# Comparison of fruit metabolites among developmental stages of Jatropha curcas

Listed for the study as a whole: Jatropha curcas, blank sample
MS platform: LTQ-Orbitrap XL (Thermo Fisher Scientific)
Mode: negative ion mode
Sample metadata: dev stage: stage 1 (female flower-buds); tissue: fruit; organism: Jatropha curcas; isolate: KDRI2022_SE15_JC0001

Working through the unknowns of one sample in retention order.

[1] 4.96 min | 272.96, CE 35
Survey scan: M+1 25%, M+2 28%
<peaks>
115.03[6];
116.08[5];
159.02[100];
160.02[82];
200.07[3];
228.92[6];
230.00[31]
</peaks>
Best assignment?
Reads as inorganic or metal-containing ion. A better scan would help confirm this. Confidence 0.78.

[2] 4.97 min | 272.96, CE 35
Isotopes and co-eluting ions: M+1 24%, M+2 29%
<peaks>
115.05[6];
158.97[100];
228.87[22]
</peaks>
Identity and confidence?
Reads as inorganic or metal-containing ion. A better scan would help confirm this. Confidence 0.78.

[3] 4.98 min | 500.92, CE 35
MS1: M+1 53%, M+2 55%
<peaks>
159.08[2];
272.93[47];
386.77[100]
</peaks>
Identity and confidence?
Reads as inorganic or metal-containing ion. Confidence 0.80.
